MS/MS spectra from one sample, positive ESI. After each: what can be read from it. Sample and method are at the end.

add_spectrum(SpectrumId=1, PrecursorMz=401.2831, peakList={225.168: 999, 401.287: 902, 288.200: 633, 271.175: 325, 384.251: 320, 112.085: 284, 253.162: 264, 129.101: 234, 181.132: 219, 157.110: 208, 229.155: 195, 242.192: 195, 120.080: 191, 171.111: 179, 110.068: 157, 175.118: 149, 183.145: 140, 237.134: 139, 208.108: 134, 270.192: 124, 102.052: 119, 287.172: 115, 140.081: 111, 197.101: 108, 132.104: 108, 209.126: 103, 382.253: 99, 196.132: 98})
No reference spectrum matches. No formula scored well. By mass alone: 140.081 C6H10N3O+, 120.080 C8H10N+. Possible markers: 120.080 (phenylalanine immonium). RT = 3.8 min

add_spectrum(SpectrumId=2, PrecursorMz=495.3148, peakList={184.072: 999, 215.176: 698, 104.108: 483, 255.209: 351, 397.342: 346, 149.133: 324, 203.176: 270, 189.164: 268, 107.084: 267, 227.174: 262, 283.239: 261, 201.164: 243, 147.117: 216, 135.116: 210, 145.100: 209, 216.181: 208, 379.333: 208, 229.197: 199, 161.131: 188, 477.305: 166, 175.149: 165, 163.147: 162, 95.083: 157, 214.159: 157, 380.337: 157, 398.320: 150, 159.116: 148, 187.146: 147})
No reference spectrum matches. No formula scored well. By mass alone: 163.147 C12H19+, 161.131 C12H17+, 159.116 C12H15+, 145.100 C11H13+, 135.116 C10H15+. RT = 5.7 min

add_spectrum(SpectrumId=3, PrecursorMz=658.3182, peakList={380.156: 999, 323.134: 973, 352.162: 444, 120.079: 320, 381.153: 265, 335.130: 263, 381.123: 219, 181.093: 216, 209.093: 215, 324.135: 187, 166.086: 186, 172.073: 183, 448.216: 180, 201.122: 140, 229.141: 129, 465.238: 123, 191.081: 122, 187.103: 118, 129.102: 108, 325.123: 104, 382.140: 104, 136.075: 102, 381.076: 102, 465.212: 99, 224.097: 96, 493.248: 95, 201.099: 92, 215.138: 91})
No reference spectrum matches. No formula scored well. By mass alone: 136.075 C8H10NO+, 129.102 C6H13N2O+. RT = 3.6 min

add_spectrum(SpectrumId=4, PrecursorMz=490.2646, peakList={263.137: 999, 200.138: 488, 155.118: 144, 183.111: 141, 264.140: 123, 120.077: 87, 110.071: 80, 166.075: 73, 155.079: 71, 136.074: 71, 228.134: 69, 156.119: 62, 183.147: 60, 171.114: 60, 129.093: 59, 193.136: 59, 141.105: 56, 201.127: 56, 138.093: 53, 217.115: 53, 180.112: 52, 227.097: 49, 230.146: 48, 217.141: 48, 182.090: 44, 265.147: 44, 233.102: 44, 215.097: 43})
Ion formula probably C24H36N5O6+. Confidence 0.52. RT = 3.8 min.
Assigned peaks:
- m/z 110.071 C5H8N3+
- m/z 136.074 C8H10NO+
- m/z 155.118 C8H15N2O+
- m/z 180.112 C9H14N3O+
- m/z 183.111 C9H15N2O2+
- m/z 183.147 C10H19N2O+
- m/z 200.138 C9H18N3O2+
- m/z 201.127 C14H17O+
- m/z 215.097 C4H15N4O6+
- m/z 217.141 C11H21O4+
- m/z 227.097 C5H15N4O6+
- m/z 233.102 C11H13N4O2+
- m/z 263.137 C14H19N2O3+
- m/z 265.147 C9H21N4O5+

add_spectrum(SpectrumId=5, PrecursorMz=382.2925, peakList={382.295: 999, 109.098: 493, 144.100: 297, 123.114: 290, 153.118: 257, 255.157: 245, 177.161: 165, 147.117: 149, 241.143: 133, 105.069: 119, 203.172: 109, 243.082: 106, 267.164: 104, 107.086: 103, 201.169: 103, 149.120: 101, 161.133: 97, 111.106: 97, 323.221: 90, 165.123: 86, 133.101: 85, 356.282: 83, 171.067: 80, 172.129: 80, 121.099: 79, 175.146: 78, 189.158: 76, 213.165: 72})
Ion formula probably C22H40NO4+. This scan alone may not settle the call. Some main peaks are unassigned, so the spectrum may be mixed. RT = 5.1 min

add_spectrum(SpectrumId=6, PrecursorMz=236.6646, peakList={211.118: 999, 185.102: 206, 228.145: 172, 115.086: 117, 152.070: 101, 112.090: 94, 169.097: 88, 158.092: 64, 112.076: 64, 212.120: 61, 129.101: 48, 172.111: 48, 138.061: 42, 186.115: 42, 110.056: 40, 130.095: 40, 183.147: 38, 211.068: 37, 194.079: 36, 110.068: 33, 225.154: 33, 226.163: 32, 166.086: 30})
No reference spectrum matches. No formula scored well. RT = 3.7 min

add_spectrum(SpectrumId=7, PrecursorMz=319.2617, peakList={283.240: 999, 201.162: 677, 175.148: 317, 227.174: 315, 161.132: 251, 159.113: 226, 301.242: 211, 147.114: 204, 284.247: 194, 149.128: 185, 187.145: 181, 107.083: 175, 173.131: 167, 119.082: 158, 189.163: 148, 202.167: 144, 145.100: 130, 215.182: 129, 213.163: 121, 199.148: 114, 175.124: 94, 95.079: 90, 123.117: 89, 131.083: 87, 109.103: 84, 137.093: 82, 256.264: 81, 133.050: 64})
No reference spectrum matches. No formula scored well. Precursor loses 2 H2O to 283.240. By mass alone: 173.131 C13H17+, 161.132 C12H17+, 145.100 C11H13+. RT = 4.8 min

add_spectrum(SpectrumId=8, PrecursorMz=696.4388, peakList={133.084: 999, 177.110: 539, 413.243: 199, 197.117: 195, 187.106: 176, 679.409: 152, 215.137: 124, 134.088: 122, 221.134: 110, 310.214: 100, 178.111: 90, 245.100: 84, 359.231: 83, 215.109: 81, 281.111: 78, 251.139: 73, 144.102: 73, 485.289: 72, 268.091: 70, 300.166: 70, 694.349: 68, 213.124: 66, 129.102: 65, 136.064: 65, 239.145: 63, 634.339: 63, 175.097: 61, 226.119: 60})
Ion formula probably C30H66NO16+. This scan alone may not settle the call. Some main peaks are unassigned, so the spectrum may be mixed. RT = 3.4 min

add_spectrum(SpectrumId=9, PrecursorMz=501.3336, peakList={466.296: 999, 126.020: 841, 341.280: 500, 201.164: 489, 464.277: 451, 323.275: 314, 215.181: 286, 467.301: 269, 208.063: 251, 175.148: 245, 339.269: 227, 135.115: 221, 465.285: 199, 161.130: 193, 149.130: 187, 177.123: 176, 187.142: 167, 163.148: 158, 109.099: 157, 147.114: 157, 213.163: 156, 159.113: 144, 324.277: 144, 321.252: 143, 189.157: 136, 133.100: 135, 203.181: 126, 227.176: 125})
Likely Taurolithocholic acid, CC(CCC(=O)NCCS(=O)(=O)O)C1CCC2C3CCC4CC(O)CCC4(C)C3CCC12C or a close isomer (C26H45NO5S, [M+NH4]+). Class: Steroids and steroid derivatives. Confidence 0.90. RT = 5.3 min.
Possible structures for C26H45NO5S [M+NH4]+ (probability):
- Taurolithocholic acid, CC(CCC(=O)NCCS(=O)(=O)O)C1CCC2C3CCC4CC(O)CCC4(C)C3CCC12C (40%)
- CC(CCC(=O)NCCS(=O)(=O)O)C1CCC2C3CCC4CC(O)CCC4(C)C3CC(C)C12 (3%)
- other (57%)
Assigned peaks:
- m/z 133.100 C10H13+
- m/z 135.115 C10H15+
- m/z 175.148 C13H19+
- m/z 177.123 C7H17N2O3+
- m/z 187.142 C9H19N2O2+
- m/z 201.164 C15H21+
- m/z 203.181 C12H27S+
- m/z 208.063 C7H14NO4S+
- m/z 213.163 C16H21+
- m/z 215.181 C13H27S+
- m/z 227.176 C17H23+
- m/z 321.252 C19H33N2O2+ loss of C7H16O3S
- m/z 323.275 C21H39S+ loss of C5H10N2O5
- m/z 339.269 C21H39OS+ loss of C5H10N2O4
- m/z 341.280 C24H37O+ loss of C2H12N2O4S
- m/z 465.285 C26H43NO4S+•
- m/z 466.296 C26H44NO4S+ loss of H2O + NH3

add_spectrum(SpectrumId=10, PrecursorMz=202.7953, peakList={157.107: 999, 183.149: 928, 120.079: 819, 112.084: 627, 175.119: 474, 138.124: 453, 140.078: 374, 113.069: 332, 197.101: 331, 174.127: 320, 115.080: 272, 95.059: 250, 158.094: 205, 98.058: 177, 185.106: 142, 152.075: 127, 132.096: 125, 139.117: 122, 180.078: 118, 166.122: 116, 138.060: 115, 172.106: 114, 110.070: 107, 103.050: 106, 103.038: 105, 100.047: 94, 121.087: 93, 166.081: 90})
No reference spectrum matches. No formula scored well. RT = 3.7 min

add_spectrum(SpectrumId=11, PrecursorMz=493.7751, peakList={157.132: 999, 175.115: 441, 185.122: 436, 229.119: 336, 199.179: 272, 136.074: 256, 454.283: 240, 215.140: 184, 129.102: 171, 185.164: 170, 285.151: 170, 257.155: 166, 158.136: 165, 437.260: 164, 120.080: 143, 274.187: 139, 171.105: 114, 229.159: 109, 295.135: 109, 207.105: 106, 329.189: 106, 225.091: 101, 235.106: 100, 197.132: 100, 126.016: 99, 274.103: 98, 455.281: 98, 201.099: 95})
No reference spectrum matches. No formula scored well. By mass alone: 129.102 C6H13N2O+, 120.080 C8H10N+. RT = 3.5 min

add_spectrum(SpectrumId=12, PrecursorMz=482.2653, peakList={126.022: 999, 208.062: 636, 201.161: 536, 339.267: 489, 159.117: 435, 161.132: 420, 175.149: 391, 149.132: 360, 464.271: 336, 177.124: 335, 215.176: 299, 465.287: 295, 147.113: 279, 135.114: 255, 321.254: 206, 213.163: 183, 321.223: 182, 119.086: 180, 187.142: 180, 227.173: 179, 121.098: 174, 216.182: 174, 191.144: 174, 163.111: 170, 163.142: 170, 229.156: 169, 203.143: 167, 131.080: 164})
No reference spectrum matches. No formula scored well. By mass alone: 163.142 C7H19N2O2+, 161.132 C12H17+, 149.132 C11H17+, 131.080 C5H11N2O2+. RT = 4.1 min

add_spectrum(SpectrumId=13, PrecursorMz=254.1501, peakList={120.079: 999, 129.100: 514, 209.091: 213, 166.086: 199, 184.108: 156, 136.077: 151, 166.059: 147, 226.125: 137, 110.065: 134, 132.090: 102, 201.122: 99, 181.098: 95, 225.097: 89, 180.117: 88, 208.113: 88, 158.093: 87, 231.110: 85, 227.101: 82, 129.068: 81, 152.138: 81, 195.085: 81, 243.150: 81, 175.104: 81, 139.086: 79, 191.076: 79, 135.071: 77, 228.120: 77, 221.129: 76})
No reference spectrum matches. No formula scored well. Precursor loses C2H7N to 209.091. By mass alone: 139.086 C7H11N2O+. RT = 3.6 min

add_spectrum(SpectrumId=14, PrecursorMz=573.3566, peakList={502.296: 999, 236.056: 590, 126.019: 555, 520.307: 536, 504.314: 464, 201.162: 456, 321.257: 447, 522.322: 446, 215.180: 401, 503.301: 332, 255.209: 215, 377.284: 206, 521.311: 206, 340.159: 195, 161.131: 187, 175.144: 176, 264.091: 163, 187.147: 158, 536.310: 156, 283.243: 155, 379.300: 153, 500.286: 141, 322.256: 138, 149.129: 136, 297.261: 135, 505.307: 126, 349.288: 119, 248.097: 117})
Likely formula C29H49NO7S ([M+NH4]+, ion C29H53N2O7S+). Class: Steroids and steroid derivatives. This scan alone may not settle the call. Confidence 0.77. RT = 5.0 min.
Possible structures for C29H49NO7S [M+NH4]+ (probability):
- CC(C(=O)CCC(C)C1CCC2C3C(O)CC4CC(O)CCC4(C)C3CCC12C)C(=O)NCCS(=O)(=O)O (in silico) (12%)
- other (88%)
Assigned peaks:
- m/z 161.131 C12H17+
- m/z 175.144 C8H19N2O2+
- m/z 187.147 C14H19+
- m/z 201.162 C15H21+
- m/z 215.180 C13H27S+
- m/z 236.056 C8H14NO5S+
- m/z 248.097 C13H16N2OS+•
- m/z 255.209 C19H27+
- m/z 283.243 C18H35S+
- m/z 321.257 C21H37S+
- m/z 340.159 C16H24N2O6+•
- m/z 377.284 C24H41OS+ loss of C5H12N2O6
- m/z 379.300 C24H43OS+ loss of C5H10N2O6
- m/z 500.286 C25H44N2O6S+•
- m/z 502.296 C29H44NO4S+ loss of H9NO3
- m/z 505.307 C28H45N2O4S+ loss of CH8O3
- m/z 520.307 C29H46NO5S+ loss of 2 H2O + NH3

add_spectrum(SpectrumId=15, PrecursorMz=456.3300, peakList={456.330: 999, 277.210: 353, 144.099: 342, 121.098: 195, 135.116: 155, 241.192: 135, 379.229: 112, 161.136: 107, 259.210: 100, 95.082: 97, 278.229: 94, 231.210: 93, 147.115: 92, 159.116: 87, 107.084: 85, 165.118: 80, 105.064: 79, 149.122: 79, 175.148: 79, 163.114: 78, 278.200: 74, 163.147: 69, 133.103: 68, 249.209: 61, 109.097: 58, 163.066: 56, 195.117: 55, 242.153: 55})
Ion formula probably C25H46NO6+. This scan alone may not settle the call. RT = 5.0 min

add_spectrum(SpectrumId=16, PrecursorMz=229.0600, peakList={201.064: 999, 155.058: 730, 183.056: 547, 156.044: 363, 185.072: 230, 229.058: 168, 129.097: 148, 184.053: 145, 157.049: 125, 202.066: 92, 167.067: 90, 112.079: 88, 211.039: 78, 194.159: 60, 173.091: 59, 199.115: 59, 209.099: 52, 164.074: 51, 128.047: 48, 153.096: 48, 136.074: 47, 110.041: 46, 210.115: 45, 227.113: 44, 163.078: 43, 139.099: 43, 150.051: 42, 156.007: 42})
The ion is C12H9N2O3+. This scan alone may not settle the call. RT = 3.5 min

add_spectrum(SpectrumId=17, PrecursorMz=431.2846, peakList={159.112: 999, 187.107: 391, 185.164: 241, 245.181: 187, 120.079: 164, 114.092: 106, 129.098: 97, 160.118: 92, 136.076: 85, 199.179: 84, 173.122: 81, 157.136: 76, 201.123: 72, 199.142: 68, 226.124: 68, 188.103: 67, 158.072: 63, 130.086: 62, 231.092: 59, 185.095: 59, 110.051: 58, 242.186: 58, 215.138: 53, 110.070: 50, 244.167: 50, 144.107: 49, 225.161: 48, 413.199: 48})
Ion formula probably C20H39N4O6+. Confidence 0.52. RT = 3.6 min.
Assigned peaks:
- m/z 110.070 C5H8N3+
- m/z 130.086 C6H12NO2+
- m/z 159.112 C7H15N2O2+
- m/z 185.095 C13H13O+
- m/z 185.164 C10H21N2O+
- m/z 187.107 C8H15N2O3+
- m/z 188.103 C7H14N3O3+
- m/z 199.142 C10H19N2O2+
- m/z 199.179 C11H23N2O+
- m/z 215.138 C10H19N2O3+
- m/z 225.161 C17H21+

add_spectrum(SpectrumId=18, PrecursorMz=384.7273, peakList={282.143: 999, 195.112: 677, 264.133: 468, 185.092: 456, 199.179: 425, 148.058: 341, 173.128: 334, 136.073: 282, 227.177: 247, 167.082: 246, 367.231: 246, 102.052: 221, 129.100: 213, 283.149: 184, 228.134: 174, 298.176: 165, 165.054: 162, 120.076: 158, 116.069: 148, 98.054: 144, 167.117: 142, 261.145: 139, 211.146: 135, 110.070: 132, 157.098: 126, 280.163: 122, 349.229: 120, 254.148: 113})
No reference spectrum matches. No formula scored well. By mass alone: 116.069 C5H10NO2+, 110.070 C5H8N3+. RT = 3.5 min

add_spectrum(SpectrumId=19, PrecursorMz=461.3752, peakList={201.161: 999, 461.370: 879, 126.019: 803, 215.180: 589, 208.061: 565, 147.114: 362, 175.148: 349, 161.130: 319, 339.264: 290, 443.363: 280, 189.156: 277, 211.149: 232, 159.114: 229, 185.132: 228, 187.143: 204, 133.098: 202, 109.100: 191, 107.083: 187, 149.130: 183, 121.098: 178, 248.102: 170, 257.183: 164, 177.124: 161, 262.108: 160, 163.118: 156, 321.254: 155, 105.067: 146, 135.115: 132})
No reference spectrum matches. No formula scored well. Precursor loses H2O to 443.363. By mass alone: 109.100 C8H13+. RT = 4.8 min

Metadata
Source given for the study: animalia
Mass spectrometer: maXis
Preparation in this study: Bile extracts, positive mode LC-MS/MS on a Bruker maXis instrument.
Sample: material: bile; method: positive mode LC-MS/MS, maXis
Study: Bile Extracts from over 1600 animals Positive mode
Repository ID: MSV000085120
